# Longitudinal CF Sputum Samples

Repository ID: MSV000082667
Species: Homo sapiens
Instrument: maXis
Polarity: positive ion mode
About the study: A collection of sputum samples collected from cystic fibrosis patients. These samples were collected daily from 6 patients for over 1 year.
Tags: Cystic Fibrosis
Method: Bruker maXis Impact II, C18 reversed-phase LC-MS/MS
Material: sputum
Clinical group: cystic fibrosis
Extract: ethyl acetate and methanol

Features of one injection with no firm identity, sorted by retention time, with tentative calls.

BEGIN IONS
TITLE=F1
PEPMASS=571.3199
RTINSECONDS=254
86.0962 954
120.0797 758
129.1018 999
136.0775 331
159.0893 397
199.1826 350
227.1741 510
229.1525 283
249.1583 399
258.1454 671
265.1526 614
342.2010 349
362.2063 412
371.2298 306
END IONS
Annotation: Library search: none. No confident formula. Small ions: 129.1018 C6H13N2O+, 120.0797 C8H10N+, 86.0962 C5H12N+. Possible markers: 120.0797 (phenylalanine immonium), 86.0962 (leucine or isoleucine immonium).

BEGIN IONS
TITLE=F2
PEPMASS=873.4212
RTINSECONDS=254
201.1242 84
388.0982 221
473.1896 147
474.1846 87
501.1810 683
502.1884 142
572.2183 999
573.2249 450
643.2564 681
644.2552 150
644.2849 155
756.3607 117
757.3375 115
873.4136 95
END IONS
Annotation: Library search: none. No confident formula.

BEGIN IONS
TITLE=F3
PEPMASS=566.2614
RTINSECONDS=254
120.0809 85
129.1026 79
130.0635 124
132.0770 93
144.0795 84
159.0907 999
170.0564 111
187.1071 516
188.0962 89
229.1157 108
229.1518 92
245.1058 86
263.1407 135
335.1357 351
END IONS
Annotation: Ion C29H36N5O7+, likely [M+H]+ of C29H35N5O7; structure open. A better scan would help confirm this.
Peak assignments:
m/z 335.1357 C20H19N2O3+
m/z 263.1407 C19H19O+
m/z 245.1058 C17H13N2+
m/z 229.1157 C10H17N2O4+
m/z 187.1071 C8H15N2O3+
m/z 170.0564 C8H10O4+•
m/z 159.0907 C10H11N2+
m/z 144.0795 C10H10N+
m/z 130.0635 C9H8N+
m/z 120.0809 C8H10N+

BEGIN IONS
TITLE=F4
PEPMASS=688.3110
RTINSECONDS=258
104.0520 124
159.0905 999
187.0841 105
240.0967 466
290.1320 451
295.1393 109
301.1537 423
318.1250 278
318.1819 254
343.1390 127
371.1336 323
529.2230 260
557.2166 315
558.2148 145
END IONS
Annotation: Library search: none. No confident formula. Small ions: 159.0905 C10H11N2+. Possible markers: 159.0905 (tryptophan immonium).

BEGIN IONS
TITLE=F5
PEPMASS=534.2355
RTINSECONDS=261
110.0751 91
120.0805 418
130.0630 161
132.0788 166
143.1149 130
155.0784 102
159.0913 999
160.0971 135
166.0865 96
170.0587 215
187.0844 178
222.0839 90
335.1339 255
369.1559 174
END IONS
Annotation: Best ion formula, uncertain: C28H32N5O6+. A better scan would help confirm this.
Peak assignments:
m/z 187.0844 C11H11N2O+
m/z 170.0587 C11H8NO+
m/z 159.0913 C10H11N2+
m/z 155.0784 C5H9N5O+•
m/z 120.0805 C8H10N+
Ranked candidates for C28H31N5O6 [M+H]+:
CC(NC(=O)C1CCC(=O)N1)C(=O)NC(Cc1c[nH]c2ccccc12)C(=O)NC(Cc1ccccc1)C(=O)O (in silico) (0.10)
something else (0.90)

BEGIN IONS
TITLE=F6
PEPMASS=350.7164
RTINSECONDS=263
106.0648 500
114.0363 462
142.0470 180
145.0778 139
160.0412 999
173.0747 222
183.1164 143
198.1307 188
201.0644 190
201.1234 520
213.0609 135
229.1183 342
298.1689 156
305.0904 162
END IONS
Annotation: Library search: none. No confident formula. Small ions: 106.0648 C7H8N+.

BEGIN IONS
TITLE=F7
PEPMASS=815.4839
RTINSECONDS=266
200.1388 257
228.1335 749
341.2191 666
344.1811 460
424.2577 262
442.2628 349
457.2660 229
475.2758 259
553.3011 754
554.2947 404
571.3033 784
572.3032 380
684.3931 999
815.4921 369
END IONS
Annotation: Best ion formula, uncertain: C37H67N8O12+.
Peak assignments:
m/z 572.3032 C28H46NO11+
m/z 554.2947 C28H44NO10+
m/z 553.3011 C23H45N4O11+
m/z 457.2660 C26H37N2O5+
m/z 344.1811 C16H22N7O2+
m/z 228.1335 C10H18N3O3+
m/z 200.1388 C9H18N3O2+

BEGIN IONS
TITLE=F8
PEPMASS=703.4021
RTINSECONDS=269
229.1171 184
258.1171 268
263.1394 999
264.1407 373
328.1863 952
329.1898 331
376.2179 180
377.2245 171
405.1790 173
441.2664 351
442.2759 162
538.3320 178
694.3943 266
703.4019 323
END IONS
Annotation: Ion C35H55N6O9+, likely [M+H]+ of C35H54N6O9; structure open. A better scan would help confirm this.
Peak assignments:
m/z 703.4019 C35H55N6O9+ (precursor)
m/z 441.2664 C21H37N4O6+
m/z 263.1394 C17H17N3+•

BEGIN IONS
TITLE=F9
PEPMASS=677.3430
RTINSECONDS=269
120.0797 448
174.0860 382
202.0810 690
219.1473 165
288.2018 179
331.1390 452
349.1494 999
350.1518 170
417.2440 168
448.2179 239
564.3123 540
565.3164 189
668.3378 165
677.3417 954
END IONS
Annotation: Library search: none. No confident formula. Small ions: 120.0797 C8H10N+. Possible markers: 120.0797 (phenylalanine immonium).

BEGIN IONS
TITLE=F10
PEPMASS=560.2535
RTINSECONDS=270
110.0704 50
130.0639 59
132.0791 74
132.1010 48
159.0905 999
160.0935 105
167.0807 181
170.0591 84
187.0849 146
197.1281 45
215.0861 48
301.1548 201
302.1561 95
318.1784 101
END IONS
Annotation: Best ion formula, uncertain: C27H38N5O6S+.
Peak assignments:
m/z 318.1784 C17H24N3O3+
m/z 301.1548 C14H25N2O3S+
m/z 197.1281 C10H17N2O2+
m/z 187.0849 C11H11N2O+
m/z 167.0807 C8H11N2O2+
m/z 159.0905 C10H11N2+
m/z 132.1010 C6H14NO2+
m/z 132.0791 C9H10N+
m/z 130.0639 C9H8N+
m/z 110.0704 C5H8N3+

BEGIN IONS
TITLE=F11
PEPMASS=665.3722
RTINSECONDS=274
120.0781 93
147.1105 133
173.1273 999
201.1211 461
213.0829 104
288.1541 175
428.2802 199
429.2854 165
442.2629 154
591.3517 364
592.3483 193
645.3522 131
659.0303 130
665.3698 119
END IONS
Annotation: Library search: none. No confident formula.

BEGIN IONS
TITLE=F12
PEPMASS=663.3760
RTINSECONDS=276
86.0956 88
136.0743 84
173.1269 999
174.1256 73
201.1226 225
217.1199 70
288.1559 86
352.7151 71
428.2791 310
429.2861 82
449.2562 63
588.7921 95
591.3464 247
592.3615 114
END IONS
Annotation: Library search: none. No confident formula. Small ions: 174.1256 C12H16N+, 86.0956 C5H12N+.

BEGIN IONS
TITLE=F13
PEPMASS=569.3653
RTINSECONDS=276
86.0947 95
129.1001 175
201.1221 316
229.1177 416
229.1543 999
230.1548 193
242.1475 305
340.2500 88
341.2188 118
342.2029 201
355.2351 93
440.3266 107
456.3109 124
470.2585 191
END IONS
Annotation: Best ion formula, uncertain: C27H49N6O7+. A better scan would help confirm this.
Peak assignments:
m/z 470.2585 C21H36N5O7+ loss of C6H13N
m/z 342.2029 C18H30O6+•
m/z 341.2188 C18H31NO5+•
m/z 242.1475 C11H20N3O3+
m/z 201.1221 C9H17N2O3+

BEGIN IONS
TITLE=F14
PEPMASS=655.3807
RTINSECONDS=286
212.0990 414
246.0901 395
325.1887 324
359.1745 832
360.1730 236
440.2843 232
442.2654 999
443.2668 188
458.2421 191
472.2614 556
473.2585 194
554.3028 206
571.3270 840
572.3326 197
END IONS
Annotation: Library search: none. No confident formula.

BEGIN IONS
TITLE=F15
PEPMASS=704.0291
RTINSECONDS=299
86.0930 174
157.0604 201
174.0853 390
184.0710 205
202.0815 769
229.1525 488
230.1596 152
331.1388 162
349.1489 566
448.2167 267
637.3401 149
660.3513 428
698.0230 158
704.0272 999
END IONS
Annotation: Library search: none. No confident formula. Small ions: 174.0853 C6H12N3O3+.

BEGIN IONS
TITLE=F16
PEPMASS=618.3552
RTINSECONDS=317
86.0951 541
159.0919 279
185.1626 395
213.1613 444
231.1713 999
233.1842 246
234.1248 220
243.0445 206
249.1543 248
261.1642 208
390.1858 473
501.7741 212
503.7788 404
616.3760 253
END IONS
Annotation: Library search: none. No confident formula. Small ions: 86.0951 C5H12N+. Possible markers: 86.0951 (leucine or isoleucine immonium).

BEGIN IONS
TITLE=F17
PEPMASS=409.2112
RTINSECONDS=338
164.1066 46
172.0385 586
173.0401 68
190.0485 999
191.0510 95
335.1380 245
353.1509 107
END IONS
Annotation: Best ion formula, uncertain: C24H29N2O4+. A better scan would help confirm this.
Peak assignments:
m/z 335.1380 C20H19N2O3+ loss of C4H10O
m/z 190.0485 C10H8NO3+
m/z 172.0385 C10H6NO2+
m/z 164.1066 C10H14NO+

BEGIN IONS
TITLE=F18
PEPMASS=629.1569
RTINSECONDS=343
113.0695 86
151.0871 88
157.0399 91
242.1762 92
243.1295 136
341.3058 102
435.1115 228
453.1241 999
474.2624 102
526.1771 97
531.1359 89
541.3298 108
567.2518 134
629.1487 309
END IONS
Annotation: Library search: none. No confident formula. Neutral losses: C6H8O6 to 453.1241. Small ions: 113.0695 C5H9N2O+.

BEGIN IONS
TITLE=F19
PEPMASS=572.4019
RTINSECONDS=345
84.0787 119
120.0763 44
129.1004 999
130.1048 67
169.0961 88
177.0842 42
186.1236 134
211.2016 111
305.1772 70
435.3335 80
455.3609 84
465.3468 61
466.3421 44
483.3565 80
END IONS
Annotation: Ion C28H54N5O7+, likely [M+H]+ of C28H53N5O7; structure open. A better scan would help confirm this.
Peak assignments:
m/z 169.0961 C8H13N2O2+
m/z 129.1004 C6H13N2O+
m/z 120.0763 C3H10N3O2+
Ranked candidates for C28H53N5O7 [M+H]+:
CCCCCCCCCCCCCC(=O)NCC(=O)NC(CCCCN)C(=O)NC(CO)C(=O)NC(C)C(=O)O (in silico) (0.10)
something else (0.90)

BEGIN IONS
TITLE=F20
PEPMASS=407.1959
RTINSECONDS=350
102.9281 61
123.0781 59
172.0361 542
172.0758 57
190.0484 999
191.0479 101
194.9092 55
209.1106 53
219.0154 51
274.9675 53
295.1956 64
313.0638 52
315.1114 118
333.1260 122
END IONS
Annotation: Best ion formula, uncertain: C24H27N2O4+. This ion alone may not settle the call.
Peak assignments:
m/z 190.0484 C10H8NO3+

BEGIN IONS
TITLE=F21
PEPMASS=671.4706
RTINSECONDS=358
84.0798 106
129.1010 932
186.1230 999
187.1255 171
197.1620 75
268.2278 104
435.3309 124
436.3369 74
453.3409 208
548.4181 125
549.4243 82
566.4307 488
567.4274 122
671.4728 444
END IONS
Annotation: Ion C33H63N6O8+, likely [M+H]+ of C33H62N6O8; structure open.
Peak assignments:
m/z 671.4728 C33H63N6O8+ (precursor)
m/z 567.4274 C27H59N4O8+
m/z 566.4307 C28H60N3O8+
m/z 435.3309 C24H43N4O3+
m/z 186.1230 C8H16N3O2+
m/z 129.1010 C6H13N2O+
m/z 84.0798 C5H10N+

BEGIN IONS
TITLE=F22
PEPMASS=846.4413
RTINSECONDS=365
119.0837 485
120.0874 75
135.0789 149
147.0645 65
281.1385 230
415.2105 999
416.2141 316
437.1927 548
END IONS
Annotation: Tentatively Austinoneol, C=C1C2(C)CC3=C(C)C4(C=CC(=O)OC4(C)C)CCC3(C)C1(C(=O)OC)C(=O)C2O or a related isomer (C24H30O6, [2M+NH4]+). This ion alone may not settle the call.
Peak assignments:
m/z 437.1927 C26H29O6+
m/z 281.1385 C18H19NO2+•
m/z 147.0645 C6H11O4+
m/z 135.0789 C9H11O+
m/z 119.0837 C9H11+

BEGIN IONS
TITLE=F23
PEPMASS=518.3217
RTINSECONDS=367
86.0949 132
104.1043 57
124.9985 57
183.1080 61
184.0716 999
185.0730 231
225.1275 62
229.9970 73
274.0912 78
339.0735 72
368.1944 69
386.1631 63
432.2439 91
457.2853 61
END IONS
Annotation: Ion C26H49NO7P+, likely [M+H]+ of C26H48NO7P; structure open. Class: Glycerophospholipids.
Peak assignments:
m/z 124.9985 C2H6O4P+
m/z 86.0949 C5H12N+

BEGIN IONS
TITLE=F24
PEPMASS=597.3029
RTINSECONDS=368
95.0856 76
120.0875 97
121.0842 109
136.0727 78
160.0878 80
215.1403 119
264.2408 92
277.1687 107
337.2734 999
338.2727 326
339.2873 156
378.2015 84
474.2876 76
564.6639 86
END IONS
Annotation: Best ion formula, uncertain: C27H50O12P+. A better scan would help confirm this.

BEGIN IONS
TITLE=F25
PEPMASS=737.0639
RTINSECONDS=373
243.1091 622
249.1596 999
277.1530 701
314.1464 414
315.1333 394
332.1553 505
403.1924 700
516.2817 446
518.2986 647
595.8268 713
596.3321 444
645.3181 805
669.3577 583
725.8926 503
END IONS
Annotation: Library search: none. No confident formula.

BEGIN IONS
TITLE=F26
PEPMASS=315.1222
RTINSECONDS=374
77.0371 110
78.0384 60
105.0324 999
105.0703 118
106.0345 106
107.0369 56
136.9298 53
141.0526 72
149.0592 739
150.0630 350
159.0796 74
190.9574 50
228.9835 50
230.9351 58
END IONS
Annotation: Likely Diethylene glycol dibenzoate, O=C(OCCOCCOC(=O)c1ccccc1)c1ccccc1 (C18H18O5, [M+H]+). Class: Benzene and substituted derivatives.
Peak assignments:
m/z 159.0796 C11H11O+
m/z 149.0592 C9H9O2+ (piece *CCOC(=O)c1ccccc1)
m/z 105.0324 C7H5O+ benzoyl
m/z 77.0371 C6H5+ phenyl
Ranked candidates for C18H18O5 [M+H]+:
Diethylene glycol dibenzoate, O=C(OCCOCCOC(=O)c1ccccc1)c1ccccc1 (0.71)
something else (0.29)

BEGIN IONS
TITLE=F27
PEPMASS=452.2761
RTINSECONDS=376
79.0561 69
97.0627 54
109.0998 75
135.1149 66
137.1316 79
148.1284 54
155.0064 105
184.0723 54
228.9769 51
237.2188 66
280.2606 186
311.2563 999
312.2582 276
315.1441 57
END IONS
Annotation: Ion formula C21H43NO7P+; adduct and structure open. Class: Glycerophospholipids. A better scan would help confirm this.
Peak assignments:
m/z 311.2563 C19H35O3+
m/z 280.2606 C18H34NO+
m/z 237.2188 C16H29O+
m/z 137.1316 C10H17+
m/z 135.1149 C10H15+
m/z 109.0998 C8H13+

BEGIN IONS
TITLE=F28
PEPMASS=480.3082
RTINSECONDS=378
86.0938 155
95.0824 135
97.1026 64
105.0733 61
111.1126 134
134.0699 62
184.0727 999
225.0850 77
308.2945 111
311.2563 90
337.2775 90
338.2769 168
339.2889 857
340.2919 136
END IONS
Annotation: Ion formula C23H47NO7P+; adduct and structure open. A better scan would help confirm this.

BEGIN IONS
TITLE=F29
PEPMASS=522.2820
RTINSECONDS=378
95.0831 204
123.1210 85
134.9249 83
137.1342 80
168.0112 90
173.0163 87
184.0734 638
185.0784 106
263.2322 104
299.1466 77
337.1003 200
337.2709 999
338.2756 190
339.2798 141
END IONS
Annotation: Ion C24H45NO9P+, likely [M+H]+ of C24H44NO9P; structure open. Class: Glycerophospholipids.
Peak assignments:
m/z 337.2709 C21H37O3+
m/z 299.1466 C15H23O6+
